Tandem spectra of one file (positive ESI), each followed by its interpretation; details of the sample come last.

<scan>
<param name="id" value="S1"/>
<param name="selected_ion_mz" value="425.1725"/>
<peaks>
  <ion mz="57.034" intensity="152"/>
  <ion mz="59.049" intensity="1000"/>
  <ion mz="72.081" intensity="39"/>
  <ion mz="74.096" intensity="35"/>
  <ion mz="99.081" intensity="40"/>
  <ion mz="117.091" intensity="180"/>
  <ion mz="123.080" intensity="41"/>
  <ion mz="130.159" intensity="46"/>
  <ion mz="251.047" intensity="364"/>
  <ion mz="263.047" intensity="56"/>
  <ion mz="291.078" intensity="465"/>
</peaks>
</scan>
C21H30O7P+; most likely C21H29O7P as [M+H]+. No structure assigned. RT 6.6 min.
Possible structures for C21H29O7P [M+H]+ (probability): CC(O)COC(C)COC(C)COP(=O)(Oc1ccccc1)Oc1ccccc1 (in silico) 0.08 | O=P(OCCCOCCCOCCCO)(Oc1ccccc1)Oc1ccccc1 (in silico) 0.04 | other 0.88
Peak formulas, by exact mass: 291.078 C15H16O4P+ loss of C6H14O3 | 263.047 C13H12O4P+ loss of C8H18O3 | 251.047 C12H12O4P+ loss of C9H18O3 | 123.080 C8H11O+ | 117.091 C6H13O2+ | 59.049 C3H7O+ | 57.034 C3H5O+

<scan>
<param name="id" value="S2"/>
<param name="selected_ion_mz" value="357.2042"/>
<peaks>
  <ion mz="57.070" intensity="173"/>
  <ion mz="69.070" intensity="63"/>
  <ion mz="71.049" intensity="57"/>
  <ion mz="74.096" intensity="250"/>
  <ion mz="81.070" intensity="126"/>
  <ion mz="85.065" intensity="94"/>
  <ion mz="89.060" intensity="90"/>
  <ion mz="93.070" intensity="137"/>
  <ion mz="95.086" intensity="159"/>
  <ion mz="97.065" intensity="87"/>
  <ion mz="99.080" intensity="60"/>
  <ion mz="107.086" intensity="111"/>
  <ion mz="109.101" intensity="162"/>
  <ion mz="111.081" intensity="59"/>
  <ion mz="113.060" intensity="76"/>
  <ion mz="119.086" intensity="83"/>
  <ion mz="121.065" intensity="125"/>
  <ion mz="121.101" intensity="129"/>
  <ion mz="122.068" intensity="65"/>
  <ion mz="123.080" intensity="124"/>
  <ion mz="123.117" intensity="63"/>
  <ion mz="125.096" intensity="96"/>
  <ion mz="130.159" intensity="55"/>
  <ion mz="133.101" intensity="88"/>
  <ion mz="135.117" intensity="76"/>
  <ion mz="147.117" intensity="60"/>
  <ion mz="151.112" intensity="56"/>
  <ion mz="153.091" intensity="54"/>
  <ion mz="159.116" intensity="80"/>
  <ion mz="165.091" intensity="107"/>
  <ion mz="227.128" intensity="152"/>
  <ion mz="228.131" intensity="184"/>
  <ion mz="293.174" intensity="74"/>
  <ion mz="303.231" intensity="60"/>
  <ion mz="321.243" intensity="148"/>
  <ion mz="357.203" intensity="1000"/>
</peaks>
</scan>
Tentative composition C20H30NaO4+. RT 6.3 min.
Peak formulas, by exact mass: 357.203 precursor | 227.128 C12H19O4+ loss of C8H11Na | 165.091 C10H13O2+ loss of C10H17NaO2 | 159.116 C12H15+ loss of C8H15NaO4 | 153.091 C9H13O2+ | 151.112 C10H15O+ | 147.117 C11H15+ | 135.117 C10H15+ | 133.101 C10H13+ | 125.096 C8H13O+ | 123.117 C9H15+ | 123.080 C8H11O+ | 121.101 C9H13+ | 121.065 C8H9O+ | 119.086 C9H11+ | 113.060 C6H9O2+ | 111.081 C7H11O+ | 109.101 C8H13+ | 107.086 C8H11+ | 99.080 C6H11O+ | 97.065 C6H9O+ | 95.086 C7H11+ | 93.070 C7H9+ | 85.065 C5H9O+ | 81.070 C6H9+ | 71.049 C4H7O+ | 69.070 C5H9+ | 57.070 C4H9+

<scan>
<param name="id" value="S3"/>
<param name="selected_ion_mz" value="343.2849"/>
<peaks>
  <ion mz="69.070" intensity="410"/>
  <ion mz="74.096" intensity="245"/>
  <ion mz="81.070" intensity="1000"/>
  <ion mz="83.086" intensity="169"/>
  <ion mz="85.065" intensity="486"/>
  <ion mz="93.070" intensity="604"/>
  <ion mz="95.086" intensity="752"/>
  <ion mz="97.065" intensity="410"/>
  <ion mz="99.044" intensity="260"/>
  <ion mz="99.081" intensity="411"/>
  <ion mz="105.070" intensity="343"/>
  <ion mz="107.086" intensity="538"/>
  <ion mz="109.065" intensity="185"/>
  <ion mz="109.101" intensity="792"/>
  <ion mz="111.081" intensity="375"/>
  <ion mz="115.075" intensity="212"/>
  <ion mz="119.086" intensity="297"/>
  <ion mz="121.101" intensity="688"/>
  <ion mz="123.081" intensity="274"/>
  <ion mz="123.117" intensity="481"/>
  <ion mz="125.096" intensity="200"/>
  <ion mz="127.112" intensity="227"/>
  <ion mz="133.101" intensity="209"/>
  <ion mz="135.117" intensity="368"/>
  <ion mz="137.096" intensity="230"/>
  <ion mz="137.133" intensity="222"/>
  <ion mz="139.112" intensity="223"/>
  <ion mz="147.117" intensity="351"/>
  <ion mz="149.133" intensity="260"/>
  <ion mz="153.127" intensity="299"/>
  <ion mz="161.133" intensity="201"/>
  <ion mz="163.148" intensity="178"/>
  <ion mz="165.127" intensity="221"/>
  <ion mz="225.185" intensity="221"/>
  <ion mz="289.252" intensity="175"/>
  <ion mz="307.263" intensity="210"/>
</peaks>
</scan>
C20H39O4+; most likely C20H38O4 as [M+H]+. No structure assigned. RT 4.9 min.
Peak formulas, by exact mass: 307.263 C20H35O2+ loss of 2 H2O | 289.252 C20H33O+ loss of 3 H2O | 225.185 C14H25O2+ loss of C6H14O2 | 165.127 C11H17O+ loss of C9H22O3 | 163.148 C12H19+ loss of C8H20O4 | 161.133 C12H17+ loss of C8H22O4 | 153.127 C10H17O+ loss of C10H22O3 | 149.133 C11H17+ loss of C9H22O4 | 147.117 C11H15+ loss of C9H24O4 | 139.112 C9H15O+ | 137.133 C10H17+ | 137.096 C9H13O+ | 135.117 C10H15+ | 133.101 C10H13+ | 127.112 C8H15O+ | 125.096 C8H13O+ | 123.117 C9H15+ | 123.081 C8H11O+ | 121.101 C9H13+ | 119.086 C9H11+ | 115.075 C6H11O2+ | 111.081 C7H11O+ | 109.101 C8H13+ | 109.065 C7H9O+ | 107.086 C8H11+ | 105.070 C8H9+ | 99.081 C6H11O+ | 99.044 C5H7O2+ | 97.065 C6H9O+ | 95.086 C7H11+ | 93.070 C7H9+ | 85.065 C5H9O+ | 83.086 C6H11+ | 81.070 C6H9+ | 69.070 C5H9+

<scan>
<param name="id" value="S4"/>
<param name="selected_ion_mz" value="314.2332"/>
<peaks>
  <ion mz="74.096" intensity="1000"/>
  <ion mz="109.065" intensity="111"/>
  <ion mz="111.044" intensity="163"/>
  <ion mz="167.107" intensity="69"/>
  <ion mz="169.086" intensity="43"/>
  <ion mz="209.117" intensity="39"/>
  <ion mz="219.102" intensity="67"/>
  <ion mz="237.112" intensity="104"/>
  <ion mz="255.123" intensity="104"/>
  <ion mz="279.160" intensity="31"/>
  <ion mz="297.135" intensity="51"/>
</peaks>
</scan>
Formula candidates: C17H32NO4+ (62% of fragment height). Fragments with one fitting formula: 111.044 C6H7O2+, 109.065 C7H9O+, 74.096 C4H12N+. RT 5.0 min.

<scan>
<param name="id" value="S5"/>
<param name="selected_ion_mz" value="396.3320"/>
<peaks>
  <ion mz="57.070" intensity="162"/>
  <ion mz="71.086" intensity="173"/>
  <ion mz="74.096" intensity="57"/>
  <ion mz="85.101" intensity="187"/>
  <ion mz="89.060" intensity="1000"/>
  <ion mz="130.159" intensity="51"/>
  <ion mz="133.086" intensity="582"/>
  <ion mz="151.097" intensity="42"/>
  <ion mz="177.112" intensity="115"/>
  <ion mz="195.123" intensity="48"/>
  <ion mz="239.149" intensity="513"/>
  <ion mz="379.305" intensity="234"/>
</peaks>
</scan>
Tentatively 2-[2-[2-[2-(2-decoxyethoxy)ethoxy]ethoxy]ethoxy]ethanol, CCCCCCCCCCOCCOCCOCCOCCOCCO or a related isomer (C20H42O6, [M+NH4]+). RT 8.2 min.
Possible structures for C20H42O6 [M+NH4]+ (probability): 2-[2-[2-[2-(2-decoxyethoxy)ethoxy]ethoxy]ethoxy]ethanol, CCCCCCCCCCOCCOCCOCCOCCOCCO 0.52 | CCCCC(C)CCCCOCCOCCOCCOCCOCCO 0.06 | CCCCCCC(C)CCOCCOCCOCCOCCOCCO 0.05 | CC(C)CCCCCCCOCCOCCOCCOCCOCCO 0.04 | CCCCCC(C)CCCOCCOCCOCCOCCOCCO 0.04 | other 0.29
Peak formulas, by exact mass: 379.305 C20H43O6+ loss of NH3 | 239.149 C10H23O6+ loss of C10H23N | 195.123 C8H19O5+ | 177.112 C8H17O4+ | 151.097 C6H15O4+ | 133.086 C6H13O3+ | 89.060 C4H9O2+ | 85.101 C6H13+ | 71.086 C5H11+ | 57.070 C4H9+

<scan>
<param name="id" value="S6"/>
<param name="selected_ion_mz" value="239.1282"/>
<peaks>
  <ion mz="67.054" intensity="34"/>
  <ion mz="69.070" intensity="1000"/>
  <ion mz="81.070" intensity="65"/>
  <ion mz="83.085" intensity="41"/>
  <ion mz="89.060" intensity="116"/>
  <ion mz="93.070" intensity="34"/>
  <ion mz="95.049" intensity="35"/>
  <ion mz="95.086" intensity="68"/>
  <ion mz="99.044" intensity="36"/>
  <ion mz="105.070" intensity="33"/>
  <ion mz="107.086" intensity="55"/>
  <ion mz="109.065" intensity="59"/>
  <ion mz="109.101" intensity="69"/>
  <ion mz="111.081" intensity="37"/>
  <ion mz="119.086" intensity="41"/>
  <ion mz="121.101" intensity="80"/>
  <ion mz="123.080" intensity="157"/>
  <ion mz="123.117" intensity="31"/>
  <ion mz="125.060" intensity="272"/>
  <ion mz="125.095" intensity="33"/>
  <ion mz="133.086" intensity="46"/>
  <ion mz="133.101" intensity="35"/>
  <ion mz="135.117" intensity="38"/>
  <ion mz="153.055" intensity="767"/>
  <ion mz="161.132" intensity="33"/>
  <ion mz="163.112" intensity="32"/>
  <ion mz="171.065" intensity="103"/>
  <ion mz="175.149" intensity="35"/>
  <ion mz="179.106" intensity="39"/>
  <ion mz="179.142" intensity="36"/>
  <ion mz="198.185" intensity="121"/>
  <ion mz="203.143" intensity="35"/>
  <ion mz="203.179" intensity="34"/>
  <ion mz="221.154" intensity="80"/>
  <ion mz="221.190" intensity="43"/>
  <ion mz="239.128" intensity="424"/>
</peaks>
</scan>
C13H19O4+; most likely C13H18O4 as [M+H]+. No structure assigned. RT 6.1 min.
Peak formulas, by exact mass: 239.128 precursor | 171.065 C8H11O4+ loss of C5H8 | 153.055 C8H9O3+ loss of C5H10O | 133.086 C6H13O3+ loss of C7H6O | 125.060 C7H9O2+ loss of C6H10O2 | 123.080 C8H11O+ loss of C5H8O3 | 121.101 C9H13+ loss of C4H6O4 | 119.086 C9H11+ loss of C4H8O4 | 109.101 C8H13+ loss of C5H6O4 | 109.065 C7H9O+ loss of C6H10O3 | 107.086 C8H11+ loss of C5H8O4 | 95.086 C7H11+ loss of C6H8O4 | 89.060 C4H9O2+ loss of C9H10O2 | 83.085 C6H11+ loss of C7H8O4 | 81.070 C6H9+ loss of C7H10O4 | 69.070 C5H9+ loss of C8H10O4

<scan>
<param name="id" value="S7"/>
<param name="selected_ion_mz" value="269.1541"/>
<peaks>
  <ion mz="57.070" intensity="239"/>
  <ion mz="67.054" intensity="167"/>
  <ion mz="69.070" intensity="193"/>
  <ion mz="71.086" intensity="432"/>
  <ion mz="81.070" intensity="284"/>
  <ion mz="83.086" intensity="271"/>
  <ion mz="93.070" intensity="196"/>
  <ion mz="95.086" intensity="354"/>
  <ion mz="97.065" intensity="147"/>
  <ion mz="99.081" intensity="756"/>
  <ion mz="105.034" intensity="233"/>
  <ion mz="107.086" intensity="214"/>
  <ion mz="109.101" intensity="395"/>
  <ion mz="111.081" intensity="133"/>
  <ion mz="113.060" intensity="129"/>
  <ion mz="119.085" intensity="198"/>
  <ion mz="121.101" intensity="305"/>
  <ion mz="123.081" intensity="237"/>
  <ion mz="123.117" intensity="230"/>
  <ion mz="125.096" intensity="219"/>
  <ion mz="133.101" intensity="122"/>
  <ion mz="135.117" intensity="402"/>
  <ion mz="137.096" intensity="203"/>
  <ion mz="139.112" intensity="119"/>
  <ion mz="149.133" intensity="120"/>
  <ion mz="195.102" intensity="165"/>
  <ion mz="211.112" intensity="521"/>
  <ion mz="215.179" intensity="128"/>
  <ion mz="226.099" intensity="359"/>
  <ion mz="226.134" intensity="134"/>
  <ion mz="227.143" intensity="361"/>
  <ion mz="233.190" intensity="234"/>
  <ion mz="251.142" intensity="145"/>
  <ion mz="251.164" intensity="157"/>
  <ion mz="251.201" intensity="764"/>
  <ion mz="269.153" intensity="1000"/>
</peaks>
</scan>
The ion is C18H21O2+. RT 6.2 min.
Peak formulas, by exact mass: 269.153 precursor | 251.142 C18H19O+ loss of H2O | 227.143 C16H19O+ loss of C2H2O | 226.134 C16H18O+• | 226.099 C15H14O2+• | 211.112 C15H15O+ loss of C3H6O | 149.133 C11H17+ loss of C7H4O2 | 139.112 C9H15O+ loss of C9H6O | 137.096 C9H13O+ loss of C9H8O | 135.117 C10H15+ loss of C8H6O2 | 133.101 C10H13+ loss of C8H8O2 | 125.096 C8H13O+ loss of C10H8O | 123.117 C9H15+ loss of C9H6O2 | 123.081 C8H11O+ loss of C10H10O | 121.101 C9H13+ loss of C9H8O2 | 119.085 C9H11+ loss of C9H10O2 | 113.060 C6H9O2+ loss of C12H12 | 111.081 C7H11O+ loss of C11H10O | 109.101 C8H13+ loss of C10H8O2 | 107.086 C8H11+ loss of C10H10O2 | 105.034 C7H5O+ loss of C11H16O | 99.081 C6H11O+ loss of C12H10O | 97.065 C6H9O+ loss of C12H12O | 95.086 C7H11+ loss of C11H10O2 | 93.070 C7H9+ loss of C11H12O2 | 83.086 C6H11+ loss of C12H10O2 | 81.070 C6H9+ loss of C12H12O2 | 71.086 C5H11+ loss of C13H10O2 | 69.070 C5H9+ | 67.054 C5H7+ | 57.070 C4H9+

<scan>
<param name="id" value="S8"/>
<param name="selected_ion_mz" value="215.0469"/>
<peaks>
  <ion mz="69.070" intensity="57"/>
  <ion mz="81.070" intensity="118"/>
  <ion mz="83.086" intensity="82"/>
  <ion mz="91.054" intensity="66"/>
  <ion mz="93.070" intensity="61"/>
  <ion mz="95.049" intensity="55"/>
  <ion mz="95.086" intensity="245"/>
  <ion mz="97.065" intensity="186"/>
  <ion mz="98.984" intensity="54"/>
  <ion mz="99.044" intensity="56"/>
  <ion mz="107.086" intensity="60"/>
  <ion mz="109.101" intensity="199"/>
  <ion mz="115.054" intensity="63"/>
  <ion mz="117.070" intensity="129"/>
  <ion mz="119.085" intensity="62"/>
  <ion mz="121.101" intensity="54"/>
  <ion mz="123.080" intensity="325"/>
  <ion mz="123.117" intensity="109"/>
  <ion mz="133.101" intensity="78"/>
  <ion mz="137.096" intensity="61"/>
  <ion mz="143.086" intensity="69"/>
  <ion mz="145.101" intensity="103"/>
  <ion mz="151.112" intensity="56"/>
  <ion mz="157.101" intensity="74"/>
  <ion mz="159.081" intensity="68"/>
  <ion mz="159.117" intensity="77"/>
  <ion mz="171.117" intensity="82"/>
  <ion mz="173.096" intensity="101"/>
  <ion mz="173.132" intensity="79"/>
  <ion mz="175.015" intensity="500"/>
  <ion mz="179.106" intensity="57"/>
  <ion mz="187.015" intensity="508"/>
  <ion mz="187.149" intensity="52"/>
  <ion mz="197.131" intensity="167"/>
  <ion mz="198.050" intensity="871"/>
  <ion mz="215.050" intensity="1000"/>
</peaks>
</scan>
Neutral losses: C2H4 to 187.015, H3PO4 to 117.070. Fragments with one fitting formula: 119.085 C9H11+, 117.070 C9H9+, 115.054 C9H7+, 107.086 C8H11+, 99.044 C5H7O2+, 97.065 C6H9O+, 95.086 C7H11+, 93.070 C7H9+, 91.054 C7H7+, 83.086 C6H11+, 81.070 C6H9+, 69.070 C5H9+. RT 5.4 min.

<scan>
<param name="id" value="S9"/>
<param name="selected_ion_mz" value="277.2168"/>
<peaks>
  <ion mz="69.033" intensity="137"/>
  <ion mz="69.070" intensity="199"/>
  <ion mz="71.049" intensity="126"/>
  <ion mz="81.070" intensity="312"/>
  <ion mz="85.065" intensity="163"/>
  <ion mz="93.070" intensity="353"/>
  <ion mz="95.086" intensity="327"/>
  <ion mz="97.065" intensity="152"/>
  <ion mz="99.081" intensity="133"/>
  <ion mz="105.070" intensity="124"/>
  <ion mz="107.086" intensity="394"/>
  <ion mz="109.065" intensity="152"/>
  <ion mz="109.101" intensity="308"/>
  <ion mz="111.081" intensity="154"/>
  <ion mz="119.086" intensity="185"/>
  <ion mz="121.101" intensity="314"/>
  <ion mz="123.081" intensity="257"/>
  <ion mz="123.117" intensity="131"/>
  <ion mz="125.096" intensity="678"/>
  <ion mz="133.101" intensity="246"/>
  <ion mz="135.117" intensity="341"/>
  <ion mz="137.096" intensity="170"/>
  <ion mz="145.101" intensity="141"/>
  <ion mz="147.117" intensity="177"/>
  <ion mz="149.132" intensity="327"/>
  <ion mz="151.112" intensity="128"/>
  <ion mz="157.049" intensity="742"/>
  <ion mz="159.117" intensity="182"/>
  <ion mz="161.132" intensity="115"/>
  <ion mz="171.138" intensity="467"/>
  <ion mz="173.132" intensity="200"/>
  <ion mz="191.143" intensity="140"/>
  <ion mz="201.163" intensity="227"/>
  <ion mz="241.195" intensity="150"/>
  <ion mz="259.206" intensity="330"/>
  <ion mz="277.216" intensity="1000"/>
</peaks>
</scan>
The ion is C18H29O2+. RT 5.3 min.
Peak formulas, by exact mass: 277.216 precursor | 259.206 C18H27O+ loss of H2O | 241.195 C18H25+ loss of 2 H2O | 201.163 C15H21+ loss of C3H8O2 | 191.143 C13H19O+ loss of C5H10O | 173.132 C13H17+ loss of C5H12O2 | 171.138 C10H19O2+ loss of C8H10 | 161.132 C12H17+ loss of C6H12O2 | 159.117 C12H15+ loss of C6H14O2 | 151.112 C10H15O+ loss of C8H14O | 149.132 C11H17+ loss of C7H12O2 | 147.117 C11H15+ loss of C7H14O2 | 145.101 C11H13+ loss of C7H16O2 | 137.096 C9H13O+ loss of C9H16O | 135.117 C10H15+ loss of C8H14O2 | 133.101 C10H13+ loss of C8H16O2 | 125.096 C8H13O+ loss of C10H16O | 123.117 C9H15+ loss of C9H14O2 | 123.081 C8H11O+ loss of C10H18O | 121.101 C9H13+ loss of C9H16O2 | 119.086 C9H11+ loss of C9H18O2 | 111.081 C7H11O+ loss of C11H18O | 109.101 C8H13+ loss of C10H16O2 | 109.065 C7H9O+ loss of C11H20O | 107.086 C8H11+ loss of C10H18O2 | 105.070 C8H9+ loss of C10H20O2 | 99.081 C6H11O+ loss of C12H18O | 97.065 C6H9O+ loss of C12H20O | 95.086 C7H11+ loss of C11H18O2 | 93.070 C7H9+ loss of C11H20O2 | 85.065 C5H9O+ loss of C13H20O | 81.070 C6H9+ loss of C12H20O2 | 71.049 C4H7O+ | 69.070 C5H9+ | 69.033 C4H5O+

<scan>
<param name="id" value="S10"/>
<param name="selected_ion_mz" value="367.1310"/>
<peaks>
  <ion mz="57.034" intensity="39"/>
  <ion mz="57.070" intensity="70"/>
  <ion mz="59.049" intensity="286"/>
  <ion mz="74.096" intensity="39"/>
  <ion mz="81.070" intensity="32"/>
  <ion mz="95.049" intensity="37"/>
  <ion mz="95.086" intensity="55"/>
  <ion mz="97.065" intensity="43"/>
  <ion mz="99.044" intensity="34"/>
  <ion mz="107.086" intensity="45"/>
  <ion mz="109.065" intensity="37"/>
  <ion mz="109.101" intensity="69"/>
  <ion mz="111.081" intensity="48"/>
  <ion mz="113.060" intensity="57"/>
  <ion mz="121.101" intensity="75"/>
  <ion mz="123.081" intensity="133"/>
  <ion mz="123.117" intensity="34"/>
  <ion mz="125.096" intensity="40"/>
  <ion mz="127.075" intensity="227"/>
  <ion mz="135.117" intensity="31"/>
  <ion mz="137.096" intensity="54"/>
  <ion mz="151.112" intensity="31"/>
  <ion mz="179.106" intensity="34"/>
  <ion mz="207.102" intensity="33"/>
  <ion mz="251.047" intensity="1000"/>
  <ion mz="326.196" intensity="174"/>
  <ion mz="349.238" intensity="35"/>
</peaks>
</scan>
C18H24O6P+; most likely C18H23O6P as [M+H]+. No structure assigned. Likely class: Organic phosphoric acids and derivatives. RT 6.4 min.
Peak formulas, by exact mass: 251.047 C12H12O4P+ loss of C6H12O2 | 137.096 C9H13O+ | 127.075 C7H11O2+ | 123.081 C8H11O+ | 121.101 C9H13+ | 113.060 C6H9O2+ | 111.081 C7H11O+ | 109.101 C8H13+ | 107.086 C8H11+ | 97.065 C6H9O+ | 95.086 C7H11+ | 59.049 C3H7O+ | 57.070 C4H9+

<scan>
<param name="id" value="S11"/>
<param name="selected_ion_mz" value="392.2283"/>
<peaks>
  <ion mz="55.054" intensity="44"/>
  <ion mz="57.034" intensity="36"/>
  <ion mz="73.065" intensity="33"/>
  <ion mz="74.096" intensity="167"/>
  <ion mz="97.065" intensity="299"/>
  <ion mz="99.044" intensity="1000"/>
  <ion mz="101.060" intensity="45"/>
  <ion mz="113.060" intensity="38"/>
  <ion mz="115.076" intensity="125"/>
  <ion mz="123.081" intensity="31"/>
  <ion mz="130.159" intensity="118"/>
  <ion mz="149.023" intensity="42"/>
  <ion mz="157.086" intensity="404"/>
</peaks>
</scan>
C18H34NO8+; most likely C18H30O8 as [M+NH4]+. No structure assigned. RT 6.0 min.
Possible structures for C18H30O8 [M+NH4]+ (probability): CC(OCC1CO1)C(OCC1CO1)C(OCC1CO1)C(C)OCC1CO1 0.07 | C(OCC(COCC1CO1)C(COCC1CO1)COCC1CO1)C1CO1 0.04 | other 0.89
Peak formulas, by exact mass: 157.086 C8H13O3+ | 149.023 C8H5O3+ | 115.076 C6H11O2+ | 101.060 C5H9O2+ | 99.044 C5H7O2+ | 97.065 C6H9O+ | 55.054 C4H7+

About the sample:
Source given for the study: Cyanobacteria
Instrument: Q Exactive
Study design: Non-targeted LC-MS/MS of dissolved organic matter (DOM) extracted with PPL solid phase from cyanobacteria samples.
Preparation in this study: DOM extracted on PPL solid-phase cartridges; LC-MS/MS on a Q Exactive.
Extract: PPL solid phase extraction
Material: dissolved organic matter PPL extract
Dataset: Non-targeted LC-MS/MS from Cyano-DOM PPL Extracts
